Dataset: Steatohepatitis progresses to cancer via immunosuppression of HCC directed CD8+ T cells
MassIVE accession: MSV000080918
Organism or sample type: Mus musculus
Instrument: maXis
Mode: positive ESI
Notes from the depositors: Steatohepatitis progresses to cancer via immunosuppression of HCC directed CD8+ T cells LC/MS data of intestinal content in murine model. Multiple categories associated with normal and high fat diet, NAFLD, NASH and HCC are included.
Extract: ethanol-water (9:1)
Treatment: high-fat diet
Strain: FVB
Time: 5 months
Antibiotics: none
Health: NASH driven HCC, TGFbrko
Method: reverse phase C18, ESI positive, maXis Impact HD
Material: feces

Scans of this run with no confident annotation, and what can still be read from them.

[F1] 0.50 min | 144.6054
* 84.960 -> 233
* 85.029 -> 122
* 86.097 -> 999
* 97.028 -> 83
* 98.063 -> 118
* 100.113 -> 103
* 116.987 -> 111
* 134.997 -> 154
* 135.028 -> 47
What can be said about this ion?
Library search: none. No confident formula.

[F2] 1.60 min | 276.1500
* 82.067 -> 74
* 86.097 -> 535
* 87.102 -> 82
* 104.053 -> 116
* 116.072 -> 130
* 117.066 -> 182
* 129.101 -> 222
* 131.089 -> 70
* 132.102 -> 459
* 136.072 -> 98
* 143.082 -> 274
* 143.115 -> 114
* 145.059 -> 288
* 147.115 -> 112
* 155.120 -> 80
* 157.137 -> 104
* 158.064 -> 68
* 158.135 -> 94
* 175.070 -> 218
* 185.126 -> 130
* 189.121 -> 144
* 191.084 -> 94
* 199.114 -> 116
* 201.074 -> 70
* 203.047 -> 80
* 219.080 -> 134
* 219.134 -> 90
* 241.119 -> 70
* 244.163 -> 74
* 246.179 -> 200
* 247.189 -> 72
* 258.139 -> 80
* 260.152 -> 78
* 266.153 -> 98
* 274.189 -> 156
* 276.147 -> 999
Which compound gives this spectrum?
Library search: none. No confident formula. By mass alone: 143.082 C6H11N2O2+, 117.066 C4H9N2O2+, 86.097 C5H12N+. Commonly read as 86.097 (leucine or isoleucine immonium), though other structures fit.

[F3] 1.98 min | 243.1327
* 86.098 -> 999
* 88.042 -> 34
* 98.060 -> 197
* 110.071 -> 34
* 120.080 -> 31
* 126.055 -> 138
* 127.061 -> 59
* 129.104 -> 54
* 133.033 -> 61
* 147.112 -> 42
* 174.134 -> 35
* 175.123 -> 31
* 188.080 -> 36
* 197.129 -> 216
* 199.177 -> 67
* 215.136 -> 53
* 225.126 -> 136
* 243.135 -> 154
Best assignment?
The ion is C11H19N2O4+. This scan alone may not settle the call.

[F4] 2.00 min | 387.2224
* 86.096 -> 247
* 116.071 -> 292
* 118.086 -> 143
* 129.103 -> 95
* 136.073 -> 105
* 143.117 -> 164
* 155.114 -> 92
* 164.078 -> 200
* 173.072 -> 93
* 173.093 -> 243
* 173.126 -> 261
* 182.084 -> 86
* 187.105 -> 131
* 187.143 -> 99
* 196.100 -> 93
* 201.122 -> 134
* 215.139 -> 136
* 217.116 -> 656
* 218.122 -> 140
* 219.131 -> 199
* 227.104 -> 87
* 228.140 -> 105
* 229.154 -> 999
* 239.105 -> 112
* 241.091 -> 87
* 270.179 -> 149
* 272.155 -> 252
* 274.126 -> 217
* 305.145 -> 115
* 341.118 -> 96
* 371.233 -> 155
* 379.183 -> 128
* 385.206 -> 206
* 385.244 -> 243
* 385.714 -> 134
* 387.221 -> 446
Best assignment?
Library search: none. No confident formula. By mass alone: 129.103 C6H13N2O+, 118.086 C5H12NO2+, 116.071 C5H10NO2+, 86.096 C5H12N+. Commonly read as 86.096 (leucine or isoleucine immonium), though other structures fit.

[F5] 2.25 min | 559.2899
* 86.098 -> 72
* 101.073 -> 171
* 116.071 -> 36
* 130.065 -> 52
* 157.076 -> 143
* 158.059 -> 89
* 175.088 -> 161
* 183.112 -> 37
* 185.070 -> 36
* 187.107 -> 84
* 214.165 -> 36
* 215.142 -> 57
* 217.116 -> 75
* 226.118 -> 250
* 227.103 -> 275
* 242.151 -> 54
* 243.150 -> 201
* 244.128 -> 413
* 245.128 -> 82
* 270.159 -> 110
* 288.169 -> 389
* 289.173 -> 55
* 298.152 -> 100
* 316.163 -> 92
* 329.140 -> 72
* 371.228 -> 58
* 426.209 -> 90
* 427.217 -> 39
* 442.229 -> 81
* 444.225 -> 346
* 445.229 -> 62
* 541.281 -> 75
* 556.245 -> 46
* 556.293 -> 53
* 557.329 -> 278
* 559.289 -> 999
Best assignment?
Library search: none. No confident formula. Precursor loses H2O to 541.281. By mass alone: 157.076 C10H9N2+, 130.065 C9H8N+, 116.071 C5H10NO2+.

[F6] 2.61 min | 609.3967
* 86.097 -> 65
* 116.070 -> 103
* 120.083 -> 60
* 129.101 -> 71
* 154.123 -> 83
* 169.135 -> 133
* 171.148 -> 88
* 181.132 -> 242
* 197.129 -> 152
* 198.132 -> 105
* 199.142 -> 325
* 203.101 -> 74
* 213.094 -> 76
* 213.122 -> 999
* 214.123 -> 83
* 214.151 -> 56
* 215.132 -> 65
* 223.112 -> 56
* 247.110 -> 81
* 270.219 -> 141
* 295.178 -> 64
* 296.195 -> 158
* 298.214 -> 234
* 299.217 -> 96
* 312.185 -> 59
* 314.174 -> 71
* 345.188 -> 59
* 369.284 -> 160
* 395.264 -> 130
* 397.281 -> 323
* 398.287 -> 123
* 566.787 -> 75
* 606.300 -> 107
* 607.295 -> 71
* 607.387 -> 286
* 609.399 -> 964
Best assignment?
Ion C30H53N6O7+, likely [M+H]+ of C30H52N6O7; structure open.
Assigned peaks: 609.399: C30H53N6O7+ (precursor); 398.287: C17H40N3O7+; 397.281: C20H37N4O4+; 395.264: C20H35N4O4+; 345.188: C13H25N6O5+; 223.112: C16H15O+; 197.129: C10H17N2O2+; 181.132: C8H15N5+•; 154.123: C9H16NO+; 116.070: C5H10NO2+; 86.097: C5H12N+

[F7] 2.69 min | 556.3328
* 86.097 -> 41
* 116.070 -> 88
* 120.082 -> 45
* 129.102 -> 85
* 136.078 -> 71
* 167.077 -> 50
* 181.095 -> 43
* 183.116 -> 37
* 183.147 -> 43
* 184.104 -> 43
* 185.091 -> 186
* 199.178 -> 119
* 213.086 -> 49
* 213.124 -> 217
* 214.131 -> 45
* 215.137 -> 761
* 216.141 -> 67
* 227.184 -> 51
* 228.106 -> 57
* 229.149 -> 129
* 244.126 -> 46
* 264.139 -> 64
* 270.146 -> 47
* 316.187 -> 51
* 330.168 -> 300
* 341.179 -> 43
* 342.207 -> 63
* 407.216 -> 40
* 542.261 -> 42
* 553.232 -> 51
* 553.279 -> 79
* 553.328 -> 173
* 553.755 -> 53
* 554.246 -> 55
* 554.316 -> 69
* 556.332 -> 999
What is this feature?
Ion formula probably C26H46N5O8+.
Assigned peaks: 556.332: C26H46N5O8+ (precursor); 330.168: C16H26O7+•; 316.187: C14H26N3O5+; 264.139: C18H18NO+; 244.126: C5H18N5O6+; 213.124: C10H17N2O3+; 213.086: C9H13N2O4+; 185.091: C6H11N5O2+•; 183.116: C14H15+; 129.102: C6H13N2O+; 86.097: C5H12N+
Chance of each structure for C26H45N5O8 [M+H]+: CCC(C)C(N)C(=O)NC(C(=O)NC(CC(=O)O)C(=O)N1CCCC1C(=O)NC(C(=O)O)C(C)C)C(C)CC (in silico) 11%; not listed 89%

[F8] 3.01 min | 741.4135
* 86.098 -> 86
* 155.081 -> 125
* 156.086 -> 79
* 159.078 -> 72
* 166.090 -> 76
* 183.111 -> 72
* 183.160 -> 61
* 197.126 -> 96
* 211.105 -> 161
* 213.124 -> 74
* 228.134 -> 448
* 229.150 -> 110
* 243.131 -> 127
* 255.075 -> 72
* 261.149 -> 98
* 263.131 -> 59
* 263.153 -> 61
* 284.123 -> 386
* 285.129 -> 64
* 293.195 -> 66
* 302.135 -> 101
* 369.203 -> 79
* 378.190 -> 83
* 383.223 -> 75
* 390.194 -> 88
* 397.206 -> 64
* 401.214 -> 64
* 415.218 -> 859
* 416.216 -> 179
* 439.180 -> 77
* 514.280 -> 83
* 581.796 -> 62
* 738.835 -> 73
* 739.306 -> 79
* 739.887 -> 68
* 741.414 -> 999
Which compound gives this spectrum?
Ion formula probably C33H57N8O11+.
Assigned peaks: 741.414: C33H57N8O11+ (precursor); 284.123: C12H18N3O5+; 263.153: C18H19N2+; 261.149: C16H21O3+; 255.075: C10H7N8O+; 228.134: C10H18N3O3+; 213.124: C10H17N2O3+; 183.160: C9H19N4+; 155.081: C7H11N2O2+
